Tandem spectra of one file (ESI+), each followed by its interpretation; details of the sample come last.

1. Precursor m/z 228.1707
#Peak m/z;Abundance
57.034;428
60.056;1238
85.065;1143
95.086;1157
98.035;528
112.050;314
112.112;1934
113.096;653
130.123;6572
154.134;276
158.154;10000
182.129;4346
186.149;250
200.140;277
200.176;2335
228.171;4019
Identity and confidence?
Tentative composition C11H22N3O2+. Another ion of the same compound would help confirm this. (p = 0.89). Elutes at 3.7 min.

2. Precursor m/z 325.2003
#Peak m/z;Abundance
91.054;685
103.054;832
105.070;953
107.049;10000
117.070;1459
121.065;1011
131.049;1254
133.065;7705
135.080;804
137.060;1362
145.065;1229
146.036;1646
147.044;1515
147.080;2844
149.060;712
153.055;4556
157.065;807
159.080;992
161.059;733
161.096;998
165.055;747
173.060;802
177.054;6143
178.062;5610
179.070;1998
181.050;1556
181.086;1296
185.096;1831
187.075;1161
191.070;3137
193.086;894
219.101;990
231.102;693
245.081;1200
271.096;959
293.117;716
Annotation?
Main product ions: 177.054 C10H9O3+, 153.055 C8H9O3+, 133.065 C9H9O+, 107.049 C7H7O+. Tentative composition C18H29O5+. (p = 0.57). Elutes at 3.8 min.

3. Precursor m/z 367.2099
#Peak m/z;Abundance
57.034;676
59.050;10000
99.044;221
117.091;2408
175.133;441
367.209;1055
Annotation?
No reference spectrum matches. Candidate ion formulas, none certain: C20H31O6+, score 0.70. If right, neutral C20H30O6, [M+H]+. Under C20H31O6+: main product ions: 117.091 C6H13O2+, 59.050 C3H7O+, 57.034 C3H5O+. Elutes at 3.8 min.

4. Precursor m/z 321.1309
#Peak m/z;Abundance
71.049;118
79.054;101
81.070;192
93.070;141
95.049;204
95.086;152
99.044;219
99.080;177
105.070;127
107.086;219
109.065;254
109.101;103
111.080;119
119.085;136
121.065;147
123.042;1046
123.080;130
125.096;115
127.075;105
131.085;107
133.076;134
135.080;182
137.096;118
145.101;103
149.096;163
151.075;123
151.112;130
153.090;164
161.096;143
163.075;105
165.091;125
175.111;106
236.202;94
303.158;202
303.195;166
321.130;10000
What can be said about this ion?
Peaks explained: 123.042 C5H8NaO2+, 109.065 C7H9O+, 99.044 C5H7O2+. C15H22NaO6+; most likely C15H22O6 as [M+Na]+. No structure assigned. (p = 0.79). Elutes at 3.8 min.

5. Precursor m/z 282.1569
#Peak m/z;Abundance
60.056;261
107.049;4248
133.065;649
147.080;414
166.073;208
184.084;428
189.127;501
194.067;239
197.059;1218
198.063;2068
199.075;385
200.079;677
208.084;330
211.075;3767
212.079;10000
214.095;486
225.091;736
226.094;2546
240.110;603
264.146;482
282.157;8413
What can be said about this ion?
Likely metal adduct ion. (p = 0.56). Elutes at 3.9 min.

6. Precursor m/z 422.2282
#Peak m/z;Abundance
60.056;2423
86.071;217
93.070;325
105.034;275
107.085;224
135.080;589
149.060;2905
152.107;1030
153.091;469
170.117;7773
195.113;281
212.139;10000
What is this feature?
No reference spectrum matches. Candidate ion formulas, none certain: C21H32N3O6+, score 0.71. If right, neutral C21H31N3O6, [M+H]+. Under C21H32N3O6+: assigned ions: 212.139 C10H18N3O2+, 170.117 C9H16NO2+. Elutes at 3.9 min.

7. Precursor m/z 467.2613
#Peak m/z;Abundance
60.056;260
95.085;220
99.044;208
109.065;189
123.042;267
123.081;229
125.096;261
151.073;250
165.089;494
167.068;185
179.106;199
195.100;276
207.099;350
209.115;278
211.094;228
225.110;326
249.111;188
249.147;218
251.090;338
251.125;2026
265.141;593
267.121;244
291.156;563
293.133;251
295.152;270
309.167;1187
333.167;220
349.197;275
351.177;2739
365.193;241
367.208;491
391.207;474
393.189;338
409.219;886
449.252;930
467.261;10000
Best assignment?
C23H40NaO8+; most likely C23H40O8 as [M+Na]+. No structure assigned. This scan alone may not settle the call. (p = 0.86). Elutes at 3.8 min.

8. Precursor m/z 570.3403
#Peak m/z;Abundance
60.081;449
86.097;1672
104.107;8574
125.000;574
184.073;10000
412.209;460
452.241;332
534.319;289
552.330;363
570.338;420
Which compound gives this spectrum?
Main product ions: 412.209 C17H35NO8P+, 184.073 C5H15NO4P+, 125.000 C2H6O4P+, 104.107 C5H14NO+, 86.097 C5H12N+, 60.081 C3H10N+. A weak lead: LPC 18:1;O3, C26H52NO10P, [M+H]+. (p = 0.95). Elutes at 3.8 min.

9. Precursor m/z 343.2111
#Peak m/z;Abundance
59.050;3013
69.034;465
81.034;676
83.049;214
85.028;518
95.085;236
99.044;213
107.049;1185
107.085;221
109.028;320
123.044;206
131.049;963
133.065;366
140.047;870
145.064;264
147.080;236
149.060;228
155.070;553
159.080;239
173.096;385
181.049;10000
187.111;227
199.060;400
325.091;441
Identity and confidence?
Tentative composition C18H31O6+. Another ion of the same compound would help confirm this. (p = 0.80). Elutes at 3.8 min.

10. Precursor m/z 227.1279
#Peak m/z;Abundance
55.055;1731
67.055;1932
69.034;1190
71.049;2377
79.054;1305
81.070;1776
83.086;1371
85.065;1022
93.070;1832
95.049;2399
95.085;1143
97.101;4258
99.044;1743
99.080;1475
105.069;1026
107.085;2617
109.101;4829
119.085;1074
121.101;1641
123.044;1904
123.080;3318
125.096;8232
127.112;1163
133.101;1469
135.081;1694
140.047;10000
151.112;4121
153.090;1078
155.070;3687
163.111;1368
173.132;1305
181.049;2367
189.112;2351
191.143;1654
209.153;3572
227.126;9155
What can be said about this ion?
Peaks explained: 155.070 C8H11O3+, 151.112 C10H15O+, 125.096 C8H13O+, 123.080 C8H11O+, 109.101 C8H13+, 97.101 C7H13+. C12H19O4+; most likely C12H18O4 as [M+H]+. No structure assigned. (p = 0.79). Elutes at 3.9 min.

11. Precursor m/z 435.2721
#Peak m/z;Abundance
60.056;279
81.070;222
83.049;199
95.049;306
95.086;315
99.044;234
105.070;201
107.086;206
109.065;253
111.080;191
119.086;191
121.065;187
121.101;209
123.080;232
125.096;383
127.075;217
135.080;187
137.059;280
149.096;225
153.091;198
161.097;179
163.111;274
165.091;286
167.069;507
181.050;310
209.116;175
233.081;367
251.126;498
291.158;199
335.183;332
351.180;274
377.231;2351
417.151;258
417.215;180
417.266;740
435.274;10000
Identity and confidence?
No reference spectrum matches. No formula scored well. Fragments with one fitting formula: 125.096 C8H13O+, 95.086 C7H11+, 95.049 C6H7O+. Elutes at 3.7 min.

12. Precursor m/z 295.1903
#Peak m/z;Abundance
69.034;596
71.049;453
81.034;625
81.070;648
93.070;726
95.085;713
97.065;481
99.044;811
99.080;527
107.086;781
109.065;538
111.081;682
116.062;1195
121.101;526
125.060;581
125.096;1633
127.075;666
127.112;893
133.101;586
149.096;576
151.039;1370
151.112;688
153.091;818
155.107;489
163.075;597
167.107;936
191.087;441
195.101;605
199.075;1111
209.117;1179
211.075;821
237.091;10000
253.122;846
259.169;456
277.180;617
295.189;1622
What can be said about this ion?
C17H27O4+; most likely C17H26O4 as [M+H]+. No structure assigned. Some main peaks are unassigned, so the spectrum may be mixed. Elutes at 3.7 min.

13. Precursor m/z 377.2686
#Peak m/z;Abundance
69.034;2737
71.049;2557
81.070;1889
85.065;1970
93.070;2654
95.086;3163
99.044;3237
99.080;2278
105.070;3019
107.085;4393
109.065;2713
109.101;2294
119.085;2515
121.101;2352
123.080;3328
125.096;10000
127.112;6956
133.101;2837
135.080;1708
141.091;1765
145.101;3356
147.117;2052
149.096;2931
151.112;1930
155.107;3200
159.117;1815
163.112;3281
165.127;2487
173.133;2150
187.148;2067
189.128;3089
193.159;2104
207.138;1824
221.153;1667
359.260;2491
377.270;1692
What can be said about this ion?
C23H37O4+; most likely C23H36O4 as [M+H]+. No structure assigned. This scan alone may not settle the call. (p = 0.81). Elutes at 3.8 min.

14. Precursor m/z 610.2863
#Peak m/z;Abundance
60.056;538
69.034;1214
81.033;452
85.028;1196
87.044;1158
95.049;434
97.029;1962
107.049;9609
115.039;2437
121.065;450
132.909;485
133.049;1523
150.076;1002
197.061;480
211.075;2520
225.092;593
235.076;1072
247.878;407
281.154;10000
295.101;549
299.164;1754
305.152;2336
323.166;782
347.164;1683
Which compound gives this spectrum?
Main product ions: 281.154 C19H21O2+, 107.049 C7H7O+. Tentatively Aceroside III, OCC1(O)COC(OCC2OC(OC3CCCCc4ccc(O)c(c4)Oc4ccc(cc4)CC3)C(O)C(O)C2O)C1O or a related isomer (C30H40O12, [M+NH4]+). (p = 0.51). Elutes at 3.9 min.
Possible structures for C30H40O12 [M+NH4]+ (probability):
Aceroside III, OCC1(O)COC(OCC2OC(OC3CCCCc4ccc(O)c(c4)Oc4ccc(cc4)CC3)C(O)C(O)C2O)C1O, p=0.26
OCC1(O)COC(OCC2OC(OC3CCCCc4ccc(O)c(c4)Oc4cccc(c4)CC3)C(O)C(O)C2O)C1O, p=0.07
not listed, p=0.67

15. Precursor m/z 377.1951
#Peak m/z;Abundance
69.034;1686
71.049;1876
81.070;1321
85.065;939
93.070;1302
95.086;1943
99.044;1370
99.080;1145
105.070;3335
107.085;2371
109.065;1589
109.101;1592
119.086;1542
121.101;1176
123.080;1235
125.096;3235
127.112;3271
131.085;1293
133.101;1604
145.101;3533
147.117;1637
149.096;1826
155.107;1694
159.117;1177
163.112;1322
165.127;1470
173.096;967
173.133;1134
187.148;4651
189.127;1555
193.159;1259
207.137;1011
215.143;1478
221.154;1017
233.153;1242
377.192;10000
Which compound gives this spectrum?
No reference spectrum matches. Candidate ion formulas, none certain: C21H29O6+, score 0.81. Under C21H29O6+: main product ions: 187.148 C14H19+, 145.101 C11H13+, 105.070 C8H9+. Neutral losses: C6H10O5 to 215.143. Elutes at 3.8 min.

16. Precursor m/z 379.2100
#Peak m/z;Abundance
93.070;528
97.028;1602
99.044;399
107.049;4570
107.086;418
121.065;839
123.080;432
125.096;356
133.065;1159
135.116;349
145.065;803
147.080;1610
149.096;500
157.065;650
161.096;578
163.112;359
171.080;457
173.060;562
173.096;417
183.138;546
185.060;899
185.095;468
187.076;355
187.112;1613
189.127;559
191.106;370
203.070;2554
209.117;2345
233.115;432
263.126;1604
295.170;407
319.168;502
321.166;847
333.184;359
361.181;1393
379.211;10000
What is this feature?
Tentative composition C21H31O6+. This scan alone may not settle the call. (p = 0.57). Elutes at 3.7 min.

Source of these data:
Source given for the study: environmental samples
Instrument: Q Exactive
Study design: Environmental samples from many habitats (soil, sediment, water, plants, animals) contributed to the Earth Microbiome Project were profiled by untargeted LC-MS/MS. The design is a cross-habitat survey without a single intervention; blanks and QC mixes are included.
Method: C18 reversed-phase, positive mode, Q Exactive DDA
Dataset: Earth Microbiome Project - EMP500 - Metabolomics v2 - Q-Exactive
